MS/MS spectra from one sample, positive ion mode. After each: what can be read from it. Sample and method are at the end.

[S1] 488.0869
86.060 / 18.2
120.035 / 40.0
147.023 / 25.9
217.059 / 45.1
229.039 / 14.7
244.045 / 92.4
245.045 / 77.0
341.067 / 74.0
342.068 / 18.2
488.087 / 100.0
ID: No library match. No confident formula. Low-mass fragments fit 86.060 C4H8NO+. tR 134 s.

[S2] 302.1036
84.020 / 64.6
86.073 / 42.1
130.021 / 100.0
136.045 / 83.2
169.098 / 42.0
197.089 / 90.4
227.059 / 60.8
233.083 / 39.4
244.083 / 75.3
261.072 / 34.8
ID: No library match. No confident formula. tR 136 s.

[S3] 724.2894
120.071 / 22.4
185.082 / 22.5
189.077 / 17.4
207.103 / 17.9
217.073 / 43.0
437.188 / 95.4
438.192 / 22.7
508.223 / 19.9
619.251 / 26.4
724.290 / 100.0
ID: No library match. Candidate ion formulas, none certain: C45H42NO8+ (score 0.66, explains 94%); C37H46N3O10S+ (score 0.11, explains 100%). The first would be C45H41NO8 as [M+H]+. Assuming C45H42NO8+: assigned ions: 508.223 C36H30NO2+, 437.188 C33H25O+. tR 140 s.

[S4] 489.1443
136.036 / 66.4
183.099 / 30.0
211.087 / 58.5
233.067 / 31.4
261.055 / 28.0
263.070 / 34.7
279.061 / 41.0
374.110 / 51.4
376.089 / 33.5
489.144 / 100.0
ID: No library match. Candidate ion formulas, none certain: C22H25N4O7S+ (score 0.18, explains 93%). tR 148 s.

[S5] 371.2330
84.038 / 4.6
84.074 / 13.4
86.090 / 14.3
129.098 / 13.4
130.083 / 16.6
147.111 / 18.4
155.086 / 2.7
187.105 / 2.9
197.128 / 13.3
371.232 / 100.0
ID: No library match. No confident formula. Low-mass fragments fit 155.086 C12H11+, 147.111 C6H15N2O2+. tR 44 s.

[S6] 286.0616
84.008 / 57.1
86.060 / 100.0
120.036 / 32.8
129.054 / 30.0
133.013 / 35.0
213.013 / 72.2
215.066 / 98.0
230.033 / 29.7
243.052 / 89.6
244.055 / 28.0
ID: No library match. No confident formula. Low-mass fragments fit 86.060 C4H8NO+, 84.008 C3H2NO2+. tR 134 s.

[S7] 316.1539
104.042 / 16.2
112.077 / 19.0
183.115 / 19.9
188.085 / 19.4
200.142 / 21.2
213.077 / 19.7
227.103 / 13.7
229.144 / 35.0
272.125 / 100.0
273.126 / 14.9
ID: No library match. Candidate ion formulas, none certain: C18H22NO4+ (score 0.91, explains 44%). The first would be C18H21NO4 as [M+H]+. Assuming C18H22NO4+: peaks explained: 272.125 C16H18NO3+, 200.142 C14H18N+, 183.115 C14H15+. tR 139 s.

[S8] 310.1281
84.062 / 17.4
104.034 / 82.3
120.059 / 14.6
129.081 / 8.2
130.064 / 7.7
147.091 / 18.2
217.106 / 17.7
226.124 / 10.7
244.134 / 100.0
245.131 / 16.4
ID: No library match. No confident formula. Low-mass fragments fit 147.091 C9H11N2+, 104.034 C3H6NO3+. tR 143 s.

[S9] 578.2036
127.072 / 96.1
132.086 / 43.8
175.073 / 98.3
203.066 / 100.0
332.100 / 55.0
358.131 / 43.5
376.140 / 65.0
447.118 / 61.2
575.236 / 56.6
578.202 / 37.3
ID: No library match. No confident formula. tR 141 s.

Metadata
Study organism: Homo sapiens
Instrument: maXis
Preparation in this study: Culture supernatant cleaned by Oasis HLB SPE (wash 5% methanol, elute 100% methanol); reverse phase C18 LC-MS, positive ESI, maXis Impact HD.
Sample: material: culture supernatant; setting: aerobic; extract: SPE, 100% methanol elution; strain: Staphylococcus epidermidis NIHLM008; method: C18 reverse phase, positive ESI, maXis Impact HD; medium: tryptic soy broth
Dataset: HMP cultures full set
Keywords: bacteria, cultures, gut
